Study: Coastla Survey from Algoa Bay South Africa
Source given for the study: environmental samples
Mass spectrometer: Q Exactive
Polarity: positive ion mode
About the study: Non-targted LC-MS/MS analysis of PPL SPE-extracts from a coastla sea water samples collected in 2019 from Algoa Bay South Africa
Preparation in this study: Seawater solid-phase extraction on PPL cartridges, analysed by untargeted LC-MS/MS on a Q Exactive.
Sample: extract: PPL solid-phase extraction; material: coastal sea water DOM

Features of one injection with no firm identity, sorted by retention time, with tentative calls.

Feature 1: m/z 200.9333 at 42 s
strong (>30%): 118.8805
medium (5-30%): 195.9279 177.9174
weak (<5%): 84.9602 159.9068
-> Likely inorganic or metal-containing ion. Confidence 0.80.

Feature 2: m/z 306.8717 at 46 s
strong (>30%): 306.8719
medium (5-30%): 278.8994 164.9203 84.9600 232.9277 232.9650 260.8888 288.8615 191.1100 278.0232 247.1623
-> Likely inorganic or metal-containing ion. Confidence 0.65.

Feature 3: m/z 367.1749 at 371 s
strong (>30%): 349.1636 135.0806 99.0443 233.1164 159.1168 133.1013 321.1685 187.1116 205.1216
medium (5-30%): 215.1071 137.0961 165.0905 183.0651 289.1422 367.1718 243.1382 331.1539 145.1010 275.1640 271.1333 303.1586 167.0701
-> Ion C19H27O7+, likely [M+H]+ of C19H26O7; structure open. Confidence 0.95.
Assigned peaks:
- m/z 99.0443 C5H7O2+
- m/z 133.1013 C10H13+
- m/z 135.0806 C9H11O+
- m/z 137.0961 C9H13O+
- m/z 145.1010 C11H13+
- m/z 159.1168 C12H15+
- m/z 165.0905 C10H13O2+
- m/z 167.0701 C9H11O3+
- m/z 183.0651 C9H11O4+
- m/z 187.1116 C13H15O+
- m/z 215.1071 C14H15O2+
- m/z 243.1382 C16H19O2+
- m/z 271.1333 C17H19O3+
- m/z 275.1640 C17H23O3+
- m/z 303.1586 C18H23O4+
- m/z 331.1539 C19H23O5+
- m/z 367.1718 C19H27O7+ precursor

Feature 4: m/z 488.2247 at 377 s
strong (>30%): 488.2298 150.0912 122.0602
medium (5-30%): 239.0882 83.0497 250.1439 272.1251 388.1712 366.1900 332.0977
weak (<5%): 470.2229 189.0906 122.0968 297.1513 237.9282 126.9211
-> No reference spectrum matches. No confident formula. Low-mass fragments fit 122.0968 C8H12N+, 83.0497 C5H7O+.

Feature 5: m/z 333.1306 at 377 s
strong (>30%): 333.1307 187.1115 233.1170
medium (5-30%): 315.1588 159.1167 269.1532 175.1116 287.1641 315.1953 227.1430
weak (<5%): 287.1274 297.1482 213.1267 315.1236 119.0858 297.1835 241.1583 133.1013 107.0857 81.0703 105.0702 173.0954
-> Ion C16H22NaO6+, likely [M+Na]+ of C16H22O6; structure open. Confidence 0.87.
Assigned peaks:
- m/z 81.0703 C6H9+
- m/z 105.0702 C8H9+
- m/z 107.0857 C8H11+
- m/z 119.0858 C9H11+
- m/z 133.1013 C10H13+
- m/z 159.1167 C12H15+
- m/z 175.1116 C12H15O+
- m/z 187.1115 C13H15O+
- m/z 233.1170 C14H17O3+
- m/z 287.1274 C15H20NaO4+
- m/z 333.1307 C16H22NaO6+ precursor

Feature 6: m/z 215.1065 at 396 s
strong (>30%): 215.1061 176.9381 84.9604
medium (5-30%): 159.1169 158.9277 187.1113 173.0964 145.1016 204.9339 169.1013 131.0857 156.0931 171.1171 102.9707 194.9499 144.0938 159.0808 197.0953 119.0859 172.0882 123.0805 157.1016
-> Ion formula probably C14H15O2+. Confidence 0.89.
Chance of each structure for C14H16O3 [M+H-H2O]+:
- 0.26 fraxinellone, CC1=C2C(=O)OC(c3ccoc3)C2(C)CCC1
- 0.74 none of these
Assigned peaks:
- m/z 119.0859 C9H11+
- m/z 123.0805 C8H11O+
- m/z 131.0857 C10H11+
- m/z 144.0938 C11H12+•
- m/z 145.1016 C11H13+
- m/z 156.0931 C12H12+•
- m/z 157.1016 C12H13+
- m/z 159.0808 C11H11O+
- m/z 159.1169 C12H15+
- m/z 169.1013 C13H13+
- m/z 171.1171 C13H15+
- m/z 172.0882 C12H12O+•
- m/z 173.0964 C12H13O+
- m/z 187.1113 C13H15O+
- m/z 215.1061 C14H15O2+ precursor

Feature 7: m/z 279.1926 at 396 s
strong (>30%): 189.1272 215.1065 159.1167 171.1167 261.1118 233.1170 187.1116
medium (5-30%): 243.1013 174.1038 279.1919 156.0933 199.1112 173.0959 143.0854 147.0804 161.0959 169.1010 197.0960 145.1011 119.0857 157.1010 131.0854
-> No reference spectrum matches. No confident formula.

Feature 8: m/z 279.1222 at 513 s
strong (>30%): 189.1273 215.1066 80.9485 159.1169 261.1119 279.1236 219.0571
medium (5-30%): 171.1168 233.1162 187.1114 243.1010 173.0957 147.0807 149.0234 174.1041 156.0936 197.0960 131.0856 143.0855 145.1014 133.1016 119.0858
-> Ion formula probably C15H19O5+. May be an in-source fragment. Confidence 0.87.
Assigned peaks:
- m/z 119.0858 C9H11+
- m/z 131.0856 C10H11+
- m/z 133.1016 C10H13+
- m/z 143.0855 C11H11+
- m/z 145.1014 C11H13+
- m/z 147.0807 C10H11O+
- m/z 149.0234 C8H5O3+
- m/z 156.0936 C12H12+•
- m/z 159.1169 C12H15+
- m/z 171.1168 C13H15+
- m/z 173.0957 C12H13O+
- m/z 174.1041 C12H14O+•
- m/z 187.1114 C13H15O+
- m/z 189.1273 C13H17O+
- m/z 197.0960 C14H13O+
- m/z 215.1066 C14H15O2+
- m/z 243.1010 C15H15O3+
- m/z 261.1119 C15H17O4+
- m/z 279.1236 C15H19O5+ precursor

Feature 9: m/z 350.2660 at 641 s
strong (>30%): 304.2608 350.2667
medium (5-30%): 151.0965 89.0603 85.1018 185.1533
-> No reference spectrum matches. Formula candidates: C19H37NNaO3+ (score 0.08, explains 100%). Losses from the precursor: CH2O2 to 304.2608. Low-mass fragments fit 89.0603 C4H9O2+, 85.1018 C6H13+.

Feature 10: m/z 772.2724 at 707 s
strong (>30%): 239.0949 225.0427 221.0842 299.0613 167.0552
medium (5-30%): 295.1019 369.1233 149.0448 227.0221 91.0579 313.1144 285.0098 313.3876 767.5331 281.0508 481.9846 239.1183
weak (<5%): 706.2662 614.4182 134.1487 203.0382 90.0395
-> Likely siloxane background ion. Confidence 0.95.

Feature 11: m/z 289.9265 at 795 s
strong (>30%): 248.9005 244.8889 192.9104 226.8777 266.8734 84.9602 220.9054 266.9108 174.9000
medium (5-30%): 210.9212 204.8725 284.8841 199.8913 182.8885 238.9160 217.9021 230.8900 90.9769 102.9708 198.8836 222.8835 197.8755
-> Likely inorganic or metal-containing ion. Confidence 0.80.
